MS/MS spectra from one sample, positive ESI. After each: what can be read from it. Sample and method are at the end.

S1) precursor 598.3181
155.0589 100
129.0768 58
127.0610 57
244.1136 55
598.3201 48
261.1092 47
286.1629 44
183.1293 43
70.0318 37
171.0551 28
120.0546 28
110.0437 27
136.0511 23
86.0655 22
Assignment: Unknown. Retention time: 142 s.

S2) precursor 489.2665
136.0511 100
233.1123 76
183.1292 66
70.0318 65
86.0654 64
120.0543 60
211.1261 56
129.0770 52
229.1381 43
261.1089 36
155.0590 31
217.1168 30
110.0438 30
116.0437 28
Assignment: Unassigned. Retention time: 164 s.

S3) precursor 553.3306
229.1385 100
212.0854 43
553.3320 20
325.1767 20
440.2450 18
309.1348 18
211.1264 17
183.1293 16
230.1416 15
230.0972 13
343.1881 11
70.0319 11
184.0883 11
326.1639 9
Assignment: Unassigned. Retention time: 165 s.

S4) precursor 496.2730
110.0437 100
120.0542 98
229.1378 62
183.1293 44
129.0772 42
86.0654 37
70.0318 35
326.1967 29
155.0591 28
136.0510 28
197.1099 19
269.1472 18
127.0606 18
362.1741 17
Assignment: No annotation. Retention time: 173 s.

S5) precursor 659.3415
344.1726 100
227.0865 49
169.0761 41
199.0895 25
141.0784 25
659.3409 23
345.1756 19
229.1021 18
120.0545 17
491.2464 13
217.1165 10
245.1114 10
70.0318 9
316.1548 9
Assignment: Ion formula probably C32H47N6O9+. This spectrum alone may not be enough to confirm it. Confidence 0.65. Retention time: 179 s.
Peaks:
169.0761 C11H9N2+
344.1726 C17H22N5O3+
491.2464 C19H35N6O9+
659.3409 C32H47N6O9+ precursor
Structure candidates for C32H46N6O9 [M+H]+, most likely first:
CC(N)C(=O)N1CCCC1C(=O)NC(Cc1ccccc1)C(=O)N1CCCC1C(=O)NC(CCC(=O)O)C(=O)NC(C(=O)O)C(C)C (in silico): 0.13
none of these: 0.87

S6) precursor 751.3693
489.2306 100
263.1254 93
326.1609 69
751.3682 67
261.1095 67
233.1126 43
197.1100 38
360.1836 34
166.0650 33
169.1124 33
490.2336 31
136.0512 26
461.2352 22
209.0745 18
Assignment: Ion formula probably C38H51N6O10+. This spectrum alone may not be enough to confirm it. Confidence 0.62. Retention time: 184 s.
Peaks:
166.0650 C12H8N+
233.1126 C9H17N2O5+
261.1095 C11H13N6O2+
263.1254 C11H15N6O2+
461.2352 C18H33N6O8+
489.2306 C19H33N6O9+
751.3682 C38H51N6O10+ precursor
Structure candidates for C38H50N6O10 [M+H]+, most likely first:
CC(C)C(NC(=O)C1CCCN1C(=O)C(N)Cc1ccc(O)cc1)C(=O)NC(CCC(=O)O)C(=O)N1CCCC1C(=O)NC(Cc1ccccc1)C(=O)O: 0.42
none of these: 0.58

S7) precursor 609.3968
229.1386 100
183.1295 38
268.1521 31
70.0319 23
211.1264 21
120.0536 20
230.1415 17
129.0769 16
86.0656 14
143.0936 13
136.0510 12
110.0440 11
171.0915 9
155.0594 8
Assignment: Low-mass fragments fit 171.0915 C11H11N2+. Retention time: 205 s.

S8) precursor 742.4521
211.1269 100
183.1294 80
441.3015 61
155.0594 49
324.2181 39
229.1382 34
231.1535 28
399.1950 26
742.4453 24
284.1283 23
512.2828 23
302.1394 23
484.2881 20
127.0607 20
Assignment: Ion formula probably C38H60N7O8+. This spectrum alone may not be enough to confirm it. Confidence 0.61. Retention time: 213 s.
Peaks:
127.0607 C4H7N4O+
284.1283 C17H18NO3+
399.1950 C27H27O3+
512.2828 C22H38N7O7+
742.4453 C38H60N7O8+ precursor
Structure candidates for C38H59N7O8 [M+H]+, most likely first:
CCC(C)C(NC(=O)C(NC(=O)C1CCCN1C(=O)C(Cc1ccccc1)NC(=O)C1CCCN1C(=O)CN)C(C)CC)C(=O)NC(C(=O)O)C(C)C: 0.13
CCC(C)C(NC(=O)C1CCCN1C(=O)C(Cc1ccccc1)NC(=O)C1CCCN1C(=O)CN)C(=O)NC(CC(C)C)C(=O)NC(C(=O)O)C(C)C: 0.07
none of these: 0.80

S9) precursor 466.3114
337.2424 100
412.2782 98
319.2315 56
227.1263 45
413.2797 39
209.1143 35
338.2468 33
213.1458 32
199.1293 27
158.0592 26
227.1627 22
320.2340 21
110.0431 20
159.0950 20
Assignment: Neutral losses: 3 H2O to 412.2782. Retention time: 230 s.

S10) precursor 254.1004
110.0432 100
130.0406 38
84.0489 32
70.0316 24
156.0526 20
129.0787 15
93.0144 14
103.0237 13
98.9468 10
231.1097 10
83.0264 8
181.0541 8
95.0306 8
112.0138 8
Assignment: No confident match or formula. Retention time: 231 s.

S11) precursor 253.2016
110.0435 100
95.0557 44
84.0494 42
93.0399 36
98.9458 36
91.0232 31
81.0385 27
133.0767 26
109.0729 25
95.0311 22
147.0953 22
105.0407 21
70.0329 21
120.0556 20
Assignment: Unassigned. Retention time: 234 s.

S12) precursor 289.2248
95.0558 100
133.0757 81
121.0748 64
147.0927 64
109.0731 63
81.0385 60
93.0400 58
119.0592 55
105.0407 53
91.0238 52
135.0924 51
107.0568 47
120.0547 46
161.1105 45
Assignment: No confident match or formula. Retention time: 235 s.

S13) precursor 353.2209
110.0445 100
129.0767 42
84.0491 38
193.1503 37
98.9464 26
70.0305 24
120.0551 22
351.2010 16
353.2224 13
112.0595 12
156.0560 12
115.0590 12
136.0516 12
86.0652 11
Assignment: Not annotated. Retention time: 238 s.

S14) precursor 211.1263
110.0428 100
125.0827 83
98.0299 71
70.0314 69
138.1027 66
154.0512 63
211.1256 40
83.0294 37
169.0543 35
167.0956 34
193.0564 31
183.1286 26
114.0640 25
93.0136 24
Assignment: Not annotated. Retention time: 240 s.

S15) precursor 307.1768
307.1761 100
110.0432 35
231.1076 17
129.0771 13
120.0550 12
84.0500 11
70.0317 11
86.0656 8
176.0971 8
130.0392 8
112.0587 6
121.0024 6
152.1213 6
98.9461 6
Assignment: Low-mass fragments fit 130.0392 C7H4N3+. Retention time: 242 s.

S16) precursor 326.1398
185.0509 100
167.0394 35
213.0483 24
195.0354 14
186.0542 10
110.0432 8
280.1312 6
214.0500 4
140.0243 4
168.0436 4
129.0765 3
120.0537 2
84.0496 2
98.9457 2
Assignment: Ion formula probably C19H20NO4+. Much of the strong signal is not assigned to this ion. Retention time: 242 s.

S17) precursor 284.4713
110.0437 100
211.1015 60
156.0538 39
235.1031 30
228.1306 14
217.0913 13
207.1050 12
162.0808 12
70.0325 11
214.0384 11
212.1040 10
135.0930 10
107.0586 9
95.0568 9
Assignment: No confident match or formula. Retention time: 245 s.

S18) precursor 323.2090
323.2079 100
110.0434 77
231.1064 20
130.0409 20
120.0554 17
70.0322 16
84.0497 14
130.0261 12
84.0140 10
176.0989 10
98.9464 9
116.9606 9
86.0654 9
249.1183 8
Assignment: No confident match or formula. Retention time: 247 s.

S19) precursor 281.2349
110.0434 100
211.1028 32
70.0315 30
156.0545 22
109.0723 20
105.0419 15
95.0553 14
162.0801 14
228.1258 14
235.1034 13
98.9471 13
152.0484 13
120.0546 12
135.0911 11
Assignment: Low-mass fragments fit 135.0911 C8H11N2+. Retention time: 258 s.

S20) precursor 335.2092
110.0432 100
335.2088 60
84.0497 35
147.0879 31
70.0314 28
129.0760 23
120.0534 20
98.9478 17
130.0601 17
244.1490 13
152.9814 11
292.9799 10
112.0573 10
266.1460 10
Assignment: Unassigned. Retention time: 270 s.

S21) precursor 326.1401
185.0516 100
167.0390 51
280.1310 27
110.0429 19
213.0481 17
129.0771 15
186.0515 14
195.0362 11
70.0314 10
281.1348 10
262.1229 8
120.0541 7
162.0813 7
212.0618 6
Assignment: Ion formula probably C19H20NO4+. Much of the strong signal is not assigned to this ion. Retention time: 277 s.

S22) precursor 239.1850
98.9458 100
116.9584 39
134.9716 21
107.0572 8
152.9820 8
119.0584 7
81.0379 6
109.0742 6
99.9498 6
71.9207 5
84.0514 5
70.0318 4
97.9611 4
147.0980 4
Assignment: Reads as inorganic or metal-containing ion. Confidence 0.80. Retention time: 283 s.

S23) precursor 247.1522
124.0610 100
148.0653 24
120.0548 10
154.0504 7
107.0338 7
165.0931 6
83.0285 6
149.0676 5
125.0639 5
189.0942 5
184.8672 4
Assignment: Low-mass fragments fit 107.0338 C3H7O4+. Retention time: 376 s.

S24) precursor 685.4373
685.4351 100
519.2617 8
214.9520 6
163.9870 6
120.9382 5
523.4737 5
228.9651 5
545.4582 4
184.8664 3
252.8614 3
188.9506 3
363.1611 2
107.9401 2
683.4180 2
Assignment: The ion is C42H63NaO4P+. This ion alone may not settle the call. Retention time: 390 s.

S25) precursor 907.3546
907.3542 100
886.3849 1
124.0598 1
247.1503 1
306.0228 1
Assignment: Ion formula probably C42H60NaO20+. A better scan would help confirm this. Retention time: 395 s.

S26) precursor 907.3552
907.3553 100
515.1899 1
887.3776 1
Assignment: Ion formula probably C42H60NaO20+. A better scan would help confirm this. Confidence 0.70. Retention time: 397 s.

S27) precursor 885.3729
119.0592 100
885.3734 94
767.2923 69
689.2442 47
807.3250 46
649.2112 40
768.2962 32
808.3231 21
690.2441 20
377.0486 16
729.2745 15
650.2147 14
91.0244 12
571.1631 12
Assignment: Ion formula probably C42H61O20+. This ion alone may not settle the call. Retention time: 397 s.

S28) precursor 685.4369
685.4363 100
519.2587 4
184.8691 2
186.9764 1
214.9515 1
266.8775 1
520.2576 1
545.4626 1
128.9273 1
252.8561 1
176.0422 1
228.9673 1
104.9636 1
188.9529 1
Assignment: Ion formula probably C42H63NaO4P+. This ion alone may not settle the call. Retention time: 413 s.

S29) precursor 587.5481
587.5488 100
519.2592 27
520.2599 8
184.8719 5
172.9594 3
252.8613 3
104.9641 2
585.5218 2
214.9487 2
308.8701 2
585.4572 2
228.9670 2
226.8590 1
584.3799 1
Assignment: Reads as inorganic or metal-containing ion. A better scan would help confirm this. Confidence 0.78. Retention time: 418 s.

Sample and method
Source: Paenibacillus
MS platform: impact HD
Preparation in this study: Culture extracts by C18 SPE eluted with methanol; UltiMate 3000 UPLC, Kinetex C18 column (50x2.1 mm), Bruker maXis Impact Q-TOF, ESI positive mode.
This injection: medium: Nutrient Broth; time: 48 h; material: bacterial culture extract
Title: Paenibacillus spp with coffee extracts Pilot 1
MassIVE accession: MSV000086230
